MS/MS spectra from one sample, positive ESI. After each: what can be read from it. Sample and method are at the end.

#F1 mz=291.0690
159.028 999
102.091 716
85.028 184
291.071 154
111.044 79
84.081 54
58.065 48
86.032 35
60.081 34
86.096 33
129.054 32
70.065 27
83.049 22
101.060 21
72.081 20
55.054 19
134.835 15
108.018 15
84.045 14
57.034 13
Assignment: [M+Na]+ of C10H12N4O5, probably Inosine, O=c1nc[nH]c2c1ncn2C1OC(CO)C(O)C1O. Class: Purine nucleosides. Estimated probability 0.82. RT 63 s.
Annotated peaks: 58.065: C3H8N+; 84.081: C5H10N+; 85.028: C4H5O2+; 111.044: C6H7O2+ loss of C4H5N4NaO3; 159.028: C5H4N4NaO+ loss of C5H8O4; 291.071: C10H12N4NaO5+ precursor
Possible structures for C10H12N4O5 [M+Na]+ (probability): 0.82 Inosine, O=c1nc[nH]c2c1ncn2C1OC(CO)C(O)C1O; 0.18 something else

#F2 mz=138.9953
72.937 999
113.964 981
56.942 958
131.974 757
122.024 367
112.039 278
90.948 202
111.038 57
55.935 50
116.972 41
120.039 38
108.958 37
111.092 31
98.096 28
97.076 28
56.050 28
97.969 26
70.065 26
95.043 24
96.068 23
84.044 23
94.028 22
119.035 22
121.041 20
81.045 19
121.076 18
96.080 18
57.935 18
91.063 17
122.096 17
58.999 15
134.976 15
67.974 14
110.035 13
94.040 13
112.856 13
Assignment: Likely inorganic or metal-containing ion. Estimated probability 0.80. RT 62 s.

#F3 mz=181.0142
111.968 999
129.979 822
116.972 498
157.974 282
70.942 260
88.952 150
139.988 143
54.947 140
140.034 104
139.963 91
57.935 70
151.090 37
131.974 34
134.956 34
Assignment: Likely inorganic or metal-containing ion. Estimated probability 0.80. RT 63 s.

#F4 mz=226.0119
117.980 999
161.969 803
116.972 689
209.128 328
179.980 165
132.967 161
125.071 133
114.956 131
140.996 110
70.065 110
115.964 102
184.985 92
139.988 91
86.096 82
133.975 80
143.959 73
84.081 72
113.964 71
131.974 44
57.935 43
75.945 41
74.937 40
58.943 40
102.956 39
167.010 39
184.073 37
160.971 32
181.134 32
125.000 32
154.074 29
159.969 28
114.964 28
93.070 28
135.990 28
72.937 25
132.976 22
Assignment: Likely inorganic or metal-containing ion. A better scan would help confirm this. Estimated probability 0.78. RT 62 s.

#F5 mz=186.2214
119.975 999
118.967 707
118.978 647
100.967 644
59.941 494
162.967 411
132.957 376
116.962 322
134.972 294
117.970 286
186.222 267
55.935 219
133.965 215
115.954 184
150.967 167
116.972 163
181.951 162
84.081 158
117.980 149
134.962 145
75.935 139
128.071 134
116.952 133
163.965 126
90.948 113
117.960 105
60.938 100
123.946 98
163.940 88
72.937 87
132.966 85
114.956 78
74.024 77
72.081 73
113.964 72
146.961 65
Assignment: Composition C12H28N+; not identified further. Some main peaks are unassigned, so the spectrum may be mixed. RT 63 s.

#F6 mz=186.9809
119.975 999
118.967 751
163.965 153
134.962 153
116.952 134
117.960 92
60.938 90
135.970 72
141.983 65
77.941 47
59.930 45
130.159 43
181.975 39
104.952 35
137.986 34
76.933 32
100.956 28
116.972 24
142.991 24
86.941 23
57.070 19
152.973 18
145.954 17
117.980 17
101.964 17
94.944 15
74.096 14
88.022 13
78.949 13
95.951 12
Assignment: Likely inorganic or metal-containing ion. Estimated probability 0.80. RT 62 s.

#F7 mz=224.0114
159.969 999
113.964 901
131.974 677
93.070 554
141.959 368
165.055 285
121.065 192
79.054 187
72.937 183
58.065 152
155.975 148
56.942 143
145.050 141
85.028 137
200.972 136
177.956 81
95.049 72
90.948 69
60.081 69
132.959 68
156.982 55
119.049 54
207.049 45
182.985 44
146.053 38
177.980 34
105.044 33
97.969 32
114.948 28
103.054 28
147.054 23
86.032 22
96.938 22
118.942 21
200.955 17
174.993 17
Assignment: Likely inorganic or metal-containing ion. A better scan would help confirm this. Estimated probability 0.78. RT 63 s.

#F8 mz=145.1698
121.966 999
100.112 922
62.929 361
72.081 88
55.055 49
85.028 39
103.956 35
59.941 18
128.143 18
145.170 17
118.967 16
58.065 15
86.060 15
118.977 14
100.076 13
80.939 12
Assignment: Ion C8H21N2+, likely [M+H]+ of C8H20N2; structure open. Some main peaks are unassigned, so the spectrum may be mixed. RT 62 s.

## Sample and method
Species: Mus musculus
Instrument: Q Exactive
Study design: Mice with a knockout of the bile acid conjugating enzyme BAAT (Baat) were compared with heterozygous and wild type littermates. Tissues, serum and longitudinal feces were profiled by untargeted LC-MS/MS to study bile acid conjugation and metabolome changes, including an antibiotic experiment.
Run details: genotype: Baat knockout; material: liver; extract: 70% methanol
Dataset: BAAT knockout mouse metabolome
